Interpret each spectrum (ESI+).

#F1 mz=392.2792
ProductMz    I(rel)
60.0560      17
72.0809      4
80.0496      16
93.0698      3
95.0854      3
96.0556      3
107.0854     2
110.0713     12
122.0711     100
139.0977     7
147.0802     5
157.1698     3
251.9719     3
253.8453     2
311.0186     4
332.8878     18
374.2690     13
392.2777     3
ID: Losses from the precursor: H2O to 374.2690. By mass alone: 139.0977 C6H11N4+, 122.0711 C6H8N3+, 110.0713 C5H8N3+, 80.0496 C5H6N+. RT = 4.6 min

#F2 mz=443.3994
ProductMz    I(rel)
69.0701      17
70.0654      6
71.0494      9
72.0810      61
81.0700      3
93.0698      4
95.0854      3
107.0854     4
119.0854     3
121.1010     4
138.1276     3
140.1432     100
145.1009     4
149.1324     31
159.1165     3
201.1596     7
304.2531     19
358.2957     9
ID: Tentatively CC(C)=CCNCCCCN(CC=C(C)C)CC1C(C)=CCC2C(C)(C)C(=O)CCC12C or a related isomer (C29H50N2O, [M+H]+). RT = 4.6 min.
Structure candidates for C29H50N2O [M+H]+, most likely first: CC(C)=CCNCCCCN(CC=C(C)C)CC1C(C)=CCC2C(C)(C)C(=O)CCC12C, p=0.32 | other, p=0.68

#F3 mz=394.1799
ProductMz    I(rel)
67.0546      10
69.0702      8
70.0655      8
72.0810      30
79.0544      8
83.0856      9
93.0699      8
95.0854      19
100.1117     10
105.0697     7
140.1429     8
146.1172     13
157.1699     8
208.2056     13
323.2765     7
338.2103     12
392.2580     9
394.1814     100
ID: By mass alone: 146.1172 C7H16NO2+, 100.1117 C6H14N+, 95.0854 C7H11+, 93.0699 C7H9+, 83.0856 C6H11+, 72.0810 C4H10N+, 69.0702 C5H9+, 67.0546 C5H7+. Tentative formulas, best first: C27H24NO2+, score 0.63. RT = 4.7 min

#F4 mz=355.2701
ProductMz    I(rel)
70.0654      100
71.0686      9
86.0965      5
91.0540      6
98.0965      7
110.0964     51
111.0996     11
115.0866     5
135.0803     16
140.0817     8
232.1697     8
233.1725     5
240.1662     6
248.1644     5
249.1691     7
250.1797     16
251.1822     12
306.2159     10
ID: By mass alone: 140.0817 C6H10N3O+, 135.0803 C9H11O+, 115.0866 C5H11N2O+, 110.0964 C7H12N+, 98.0965 C6H12N+, 91.0540 C7H7+, 86.0965 C5H12N+, 70.0654 C4H8N+. Often a marker: 70.0654 (proline immonium); isomers are possible. Tentative formulas, best first: C18H35N4O3+, score 0.20. RT = 4.7 min

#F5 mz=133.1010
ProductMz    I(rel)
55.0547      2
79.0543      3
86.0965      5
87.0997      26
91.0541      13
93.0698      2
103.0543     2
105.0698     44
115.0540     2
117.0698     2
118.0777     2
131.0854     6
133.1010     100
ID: Losses from the precursor: C2H4 to 105.0698, C3H6 to 91.0541. By mass alone: 131.0854 C10H11+, 105.0698 C8H9+, 93.0698 C7H9+, 91.0541 C7H7+, 79.0543 C6H7+. Often a marker: 91.0541 (benzyl or tropylium); isomers are possible. RT = 4.7 min

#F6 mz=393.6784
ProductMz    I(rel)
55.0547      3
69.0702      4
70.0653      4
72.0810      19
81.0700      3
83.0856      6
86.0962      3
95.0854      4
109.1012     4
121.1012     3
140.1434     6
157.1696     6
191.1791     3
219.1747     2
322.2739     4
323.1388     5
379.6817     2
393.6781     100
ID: By mass alone: 157.1696 C9H21N2+, 140.1434 C9H18N+, 109.1012 C8H13+, 95.0854 C7H11+, 83.0856 C6H11+, 72.0810 C4H10N+, 70.0653 C4H8N+, 69.0702 C5H9+. Often a marker: 70.0653 (proline immonium); isomers are possible. RT = 4.7 min

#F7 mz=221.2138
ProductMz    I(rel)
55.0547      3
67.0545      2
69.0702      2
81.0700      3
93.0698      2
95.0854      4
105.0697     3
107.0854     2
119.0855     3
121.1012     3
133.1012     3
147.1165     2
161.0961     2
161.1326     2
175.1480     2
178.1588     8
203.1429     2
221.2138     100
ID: Unknown. RT = 4.7 min

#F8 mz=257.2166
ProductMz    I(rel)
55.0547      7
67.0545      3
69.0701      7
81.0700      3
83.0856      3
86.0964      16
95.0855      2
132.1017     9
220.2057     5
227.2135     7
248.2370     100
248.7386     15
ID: By mass alone: 55.0547 C4H7+. RT = 4.7 min

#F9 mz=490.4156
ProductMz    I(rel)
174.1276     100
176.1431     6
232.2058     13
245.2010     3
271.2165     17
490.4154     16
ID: By mass alone: 174.1276 C12H16N+. Tentative formulas, best first: C33H52N3+, score 0.55. The first would be C33H51N3 as [M+H]+. RT = 4.7 min

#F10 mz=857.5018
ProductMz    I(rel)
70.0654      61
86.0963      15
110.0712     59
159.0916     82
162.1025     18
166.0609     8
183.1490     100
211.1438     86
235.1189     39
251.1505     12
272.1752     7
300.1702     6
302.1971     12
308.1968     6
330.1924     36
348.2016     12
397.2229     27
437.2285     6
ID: By mass alone: 162.1025 C9H12N3+, 159.0916 C10H11N2+, 110.0712 C5H8N3+, 86.0963 C5H12N+, 70.0654 C4H8N+. Often a marker: 159.0916 (tryptophan immonium), 110.0712 (histidine immonium), 86.0963 (leucine or isoleucine immonium); isomers are possible. RT = 4.8 min

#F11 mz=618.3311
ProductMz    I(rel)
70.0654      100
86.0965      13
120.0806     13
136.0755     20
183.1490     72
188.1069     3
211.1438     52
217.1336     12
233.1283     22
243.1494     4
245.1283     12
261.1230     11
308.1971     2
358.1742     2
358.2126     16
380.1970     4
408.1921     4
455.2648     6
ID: By mass alone: 136.0755 C8H10NO+, 120.0806 C8H10N+, 86.0965 C5H12N+, 70.0654 C4H8N+. Often a marker: 136.0755 (tyrosine immonium), 70.0654 (proline immonium); isomers are possible. RT = 4.8 min

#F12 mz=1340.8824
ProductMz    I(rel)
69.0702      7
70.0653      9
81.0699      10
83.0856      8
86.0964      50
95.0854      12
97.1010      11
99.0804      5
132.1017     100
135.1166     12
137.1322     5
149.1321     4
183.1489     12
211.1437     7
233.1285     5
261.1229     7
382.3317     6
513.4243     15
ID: By mass alone: 135.1166 C10H15+, 132.1017 C6H14NO2+, 97.1010 C7H13+, 95.0854 C7H11+, 86.0964 C5H12N+, 83.0856 C6H11+, 81.0699 C6H9+, 70.0653 C4H8N+. Often a marker: 86.0964 (leucine or isoleucine immonium); isomers are possible. RT = 4.9 min

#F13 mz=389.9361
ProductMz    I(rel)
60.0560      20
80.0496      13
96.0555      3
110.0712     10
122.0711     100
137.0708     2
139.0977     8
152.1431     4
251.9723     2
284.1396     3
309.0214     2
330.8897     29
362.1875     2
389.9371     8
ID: By mass alone: 139.0977 C6H11N4+, 122.0711 C6H8N3+, 110.0712 C5H8N3+, 80.0496 C5H6N+. Tentative formulas, best first: C15H9BrN3OS2+, score 0.26. RT = 4.9 min

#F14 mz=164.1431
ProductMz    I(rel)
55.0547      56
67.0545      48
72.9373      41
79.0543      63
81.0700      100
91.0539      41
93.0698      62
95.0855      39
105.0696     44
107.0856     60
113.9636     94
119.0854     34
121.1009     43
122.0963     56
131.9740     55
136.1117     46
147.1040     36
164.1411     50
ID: Losses from the precursor: C2H4 to 136.1117, C3H6 to 122.0963, C2H7N to 119.0854, C3H9N to 105.0696. Likely formula C11H17N ([M+H]+, ion C11H18N+). RT = 4.9 min

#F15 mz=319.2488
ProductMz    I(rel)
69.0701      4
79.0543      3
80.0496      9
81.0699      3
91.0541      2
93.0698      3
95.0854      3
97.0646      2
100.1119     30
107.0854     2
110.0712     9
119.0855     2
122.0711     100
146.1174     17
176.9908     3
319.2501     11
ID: By mass alone: 122.0711 C6H8N3+, 110.0712 C5H8N3+, 100.1119 C6H14N+, 80.0496 C5H6N+. Tentative formulas, best first: C18H31N4O+, score 0.35. RT = 4.9 min

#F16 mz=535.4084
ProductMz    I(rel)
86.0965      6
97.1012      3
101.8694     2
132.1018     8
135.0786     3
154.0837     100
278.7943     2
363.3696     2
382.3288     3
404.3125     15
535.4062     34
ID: Ion formula probably C29H56N2NaO5+. Likely class: Carboxylic acids and derivatives. RT = 4.9 min

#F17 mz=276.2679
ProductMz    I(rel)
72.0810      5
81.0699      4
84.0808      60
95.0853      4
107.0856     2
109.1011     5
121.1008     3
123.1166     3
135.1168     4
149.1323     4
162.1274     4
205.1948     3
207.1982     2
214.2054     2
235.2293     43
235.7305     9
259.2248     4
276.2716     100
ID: By mass alone: 162.1274 C11H16N+, 149.1323 C11H17+, 135.1168 C10H15+, 109.1011 C8H13+, 95.0853 C7H11+, 84.0808 C5H10N+, 81.0699 C6H9+, 72.0810 C4H10N+. Often a marker: 84.0808 (lysine or pipecolate immonium); isomers are possible. Tentative formulas, best first: C19H34N+, score 0.61. RT = 5.0 min

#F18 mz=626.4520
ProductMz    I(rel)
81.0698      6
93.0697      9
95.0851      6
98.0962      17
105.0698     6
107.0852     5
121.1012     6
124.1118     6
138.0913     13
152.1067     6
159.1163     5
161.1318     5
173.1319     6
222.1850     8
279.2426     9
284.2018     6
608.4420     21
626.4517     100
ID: Losses from the precursor: H2O to 608.4420. Ion formula probably C37H60N3O5+. RT = 5.0 min

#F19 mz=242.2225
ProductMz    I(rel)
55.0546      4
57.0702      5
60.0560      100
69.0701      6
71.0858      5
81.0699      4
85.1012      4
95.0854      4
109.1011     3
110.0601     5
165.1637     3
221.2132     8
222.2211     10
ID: Ion formula probably C13H28N3O+. RT = 5.0 min.
Structure candidates for C13H27N3O [M+H]+, most likely first: N-(diaminomethylidene)dodecanamide, CCCCCCCCCCCC(=O)N=C(N)N, p=0.38 | pulchranin B, CCCCCCC(O)CC=CCCNC(=N)N, p=0.04 | other, p=0.58

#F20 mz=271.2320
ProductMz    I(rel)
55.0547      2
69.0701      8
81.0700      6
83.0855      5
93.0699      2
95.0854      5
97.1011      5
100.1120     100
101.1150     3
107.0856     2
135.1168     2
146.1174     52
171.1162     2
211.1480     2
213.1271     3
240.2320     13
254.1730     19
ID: By mass alone: 69.0701 C5H9+. RT = 5.0 min

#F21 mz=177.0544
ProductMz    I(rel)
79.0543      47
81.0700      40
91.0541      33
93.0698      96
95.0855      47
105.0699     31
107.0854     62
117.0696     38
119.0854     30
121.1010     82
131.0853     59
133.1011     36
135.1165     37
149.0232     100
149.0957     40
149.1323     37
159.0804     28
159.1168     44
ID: Losses from the precursor: C2H4 to 149.0232, C3H2O3 to 91.0541. Ion formula probably C10H9O3+. RT = 5.0 min

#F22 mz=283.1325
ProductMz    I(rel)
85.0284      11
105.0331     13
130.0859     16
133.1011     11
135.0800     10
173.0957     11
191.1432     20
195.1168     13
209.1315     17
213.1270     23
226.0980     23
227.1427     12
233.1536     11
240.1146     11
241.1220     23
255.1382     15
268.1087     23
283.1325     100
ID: Losses from the precursor: CO to 255.1382, C2H2O to 241.1220, C2H2O3 to 209.1315. By mass alone: 135.0800 C9H11O+, 133.1011 C10H13+, 130.0859 C6H12NO2+, 85.0284 C4H5O2+. RT = 5.1 min

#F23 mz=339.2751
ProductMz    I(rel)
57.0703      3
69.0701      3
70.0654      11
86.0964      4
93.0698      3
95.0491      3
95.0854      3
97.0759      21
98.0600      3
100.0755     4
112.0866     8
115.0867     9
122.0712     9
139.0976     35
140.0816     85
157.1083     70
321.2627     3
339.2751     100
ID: Ion formula probably C18H35N4O2+. This ion alone may not settle the call. RT = 5.1 min

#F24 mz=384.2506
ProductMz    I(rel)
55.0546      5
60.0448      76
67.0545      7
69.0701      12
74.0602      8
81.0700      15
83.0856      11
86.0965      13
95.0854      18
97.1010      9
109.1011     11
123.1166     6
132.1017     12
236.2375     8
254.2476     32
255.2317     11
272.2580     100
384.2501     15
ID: By mass alone: 132.1017 C6H14NO2+, 109.1011 C8H13+, 95.0854 C7H11+, 86.0965 C5H12N+, 83.0856 C6H11+, 81.0700 C6H9+, 69.0701 C5H9+, 60.0448 C2H6NO+. Tentative formulas, best first: C17H39NO6P+, score 0.14. RT = 5.1 min

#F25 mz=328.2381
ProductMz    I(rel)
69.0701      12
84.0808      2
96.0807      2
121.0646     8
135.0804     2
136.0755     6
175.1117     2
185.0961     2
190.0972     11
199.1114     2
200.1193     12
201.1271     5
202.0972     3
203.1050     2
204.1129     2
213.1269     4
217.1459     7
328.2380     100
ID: By mass alone: 136.0755 C8H10NO+, 135.0804 C9H11O+, 121.0646 C8H9O+, 96.0807 C6H10N+, 84.0808 C5H10N+, 69.0701 C5H9+. Often a marker: 136.0755 (tyrosine immonium); isomers are possible. Tentative formulas, best first: C20H30N3O+, score 0.69. The first would be C20H29N3O as [M+H]+. RT = 5.1 min

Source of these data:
Source given for the study: environmental samples
Acquired on: Q Exactive
Method: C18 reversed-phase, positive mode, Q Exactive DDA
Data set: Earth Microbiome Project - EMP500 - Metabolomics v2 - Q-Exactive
